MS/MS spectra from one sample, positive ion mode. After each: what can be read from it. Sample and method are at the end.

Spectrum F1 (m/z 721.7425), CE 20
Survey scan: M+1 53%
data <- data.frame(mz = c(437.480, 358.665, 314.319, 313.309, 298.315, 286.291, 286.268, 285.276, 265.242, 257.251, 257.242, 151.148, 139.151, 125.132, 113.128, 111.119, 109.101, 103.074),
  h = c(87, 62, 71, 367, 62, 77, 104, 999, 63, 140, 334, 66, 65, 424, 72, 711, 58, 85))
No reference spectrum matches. No confident formula. Low-mass fragments fit 151.148 C11H19+, 125.132 C9H17+, 109.101 C8H13+. Eluted at 8.6 min.

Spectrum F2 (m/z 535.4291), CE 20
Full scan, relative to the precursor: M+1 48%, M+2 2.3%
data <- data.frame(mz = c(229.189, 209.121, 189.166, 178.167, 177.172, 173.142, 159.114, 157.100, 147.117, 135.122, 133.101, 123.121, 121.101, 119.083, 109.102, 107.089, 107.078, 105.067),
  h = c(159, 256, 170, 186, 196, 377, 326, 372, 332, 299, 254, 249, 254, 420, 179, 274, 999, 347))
Ion formula probably C40H55+. This scan alone may not settle the call. Some main peaks are unassigned, so the spectrum may be mixed. Eluted at 7.1 min.

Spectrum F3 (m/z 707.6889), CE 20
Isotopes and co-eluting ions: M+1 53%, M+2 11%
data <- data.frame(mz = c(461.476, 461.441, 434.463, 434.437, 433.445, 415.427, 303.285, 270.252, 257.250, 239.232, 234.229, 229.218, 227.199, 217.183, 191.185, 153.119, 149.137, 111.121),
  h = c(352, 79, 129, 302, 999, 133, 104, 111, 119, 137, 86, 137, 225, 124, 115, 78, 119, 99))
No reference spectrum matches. No confident formula. Eluted at 8.0 min.

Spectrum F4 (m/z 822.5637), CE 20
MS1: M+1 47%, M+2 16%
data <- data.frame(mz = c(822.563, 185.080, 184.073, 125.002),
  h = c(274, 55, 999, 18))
Probably PC 38:6;O, C46H80NO9P, as [M+H]+. Eluted at 2.8 min.
Annotated peaks: m/z 184.073 C5H15NO4P+; m/z 185.080 C9H13O4+; m/z 822.563 C46H81NO9P+ (precursor)

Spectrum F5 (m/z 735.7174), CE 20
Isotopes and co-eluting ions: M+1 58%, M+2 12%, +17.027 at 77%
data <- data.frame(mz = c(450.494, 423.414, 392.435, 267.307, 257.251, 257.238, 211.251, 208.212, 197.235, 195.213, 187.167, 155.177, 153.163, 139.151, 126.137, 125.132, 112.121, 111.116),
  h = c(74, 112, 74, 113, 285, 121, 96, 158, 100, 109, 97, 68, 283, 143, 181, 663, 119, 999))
Ion formula probably C48H95O4+. This ion alone may not settle the call. Eluted at 9.0 min.
Annotated peaks: m/z 111.116 C8H15+; m/z 125.132 C9H17+; m/z 153.163 C11H21+

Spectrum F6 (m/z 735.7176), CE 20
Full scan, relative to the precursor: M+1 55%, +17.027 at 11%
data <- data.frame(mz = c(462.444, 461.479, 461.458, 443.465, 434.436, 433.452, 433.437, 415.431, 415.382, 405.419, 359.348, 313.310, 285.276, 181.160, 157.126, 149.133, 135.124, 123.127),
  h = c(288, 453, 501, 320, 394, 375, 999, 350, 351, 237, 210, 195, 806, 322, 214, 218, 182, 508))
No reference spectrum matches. No confident formula. Low-mass fragments fit 149.133 C11H17+. Eluted at 8.4 min.

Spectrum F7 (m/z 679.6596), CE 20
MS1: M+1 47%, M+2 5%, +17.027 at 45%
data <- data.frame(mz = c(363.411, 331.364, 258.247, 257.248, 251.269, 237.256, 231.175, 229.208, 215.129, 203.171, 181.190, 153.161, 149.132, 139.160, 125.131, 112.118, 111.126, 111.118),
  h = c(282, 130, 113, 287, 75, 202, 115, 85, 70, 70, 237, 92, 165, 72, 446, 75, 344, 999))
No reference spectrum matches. No confident formula. Low-mass fragments fit 149.132 C11H17+. Eluted at 8.1 min.

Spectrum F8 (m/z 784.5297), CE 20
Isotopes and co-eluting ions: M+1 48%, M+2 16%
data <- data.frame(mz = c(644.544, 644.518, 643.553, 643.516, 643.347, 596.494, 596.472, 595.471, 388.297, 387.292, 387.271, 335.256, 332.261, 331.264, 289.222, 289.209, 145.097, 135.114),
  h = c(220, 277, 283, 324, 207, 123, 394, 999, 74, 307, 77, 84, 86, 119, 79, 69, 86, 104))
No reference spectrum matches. No confident formula. Losses from the precursor: C2H8NO4P to 643.516. Low-mass fragments fit 145.097 C6H13N2O2+. Eluted at 3.4 min.

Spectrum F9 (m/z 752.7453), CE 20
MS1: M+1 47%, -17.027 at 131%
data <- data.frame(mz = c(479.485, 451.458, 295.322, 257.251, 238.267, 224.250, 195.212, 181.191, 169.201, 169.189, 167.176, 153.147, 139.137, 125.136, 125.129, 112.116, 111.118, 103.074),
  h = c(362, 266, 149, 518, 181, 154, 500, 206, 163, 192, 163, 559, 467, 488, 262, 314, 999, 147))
Ion formula probably C48H98NO4+. Some main peaks are unassigned, so the spectrum may be mixed. Eluted at 9.0 min.

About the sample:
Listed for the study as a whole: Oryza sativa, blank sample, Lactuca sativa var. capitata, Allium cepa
Mass spectrometer: Waters Xevo G2 Q-Tof
Sample metadata: organism: Benincasa hispida; tissue: leaf, stem; growth med: soil (promix and vermiculite); cultivar: Hime tougan
Dataset: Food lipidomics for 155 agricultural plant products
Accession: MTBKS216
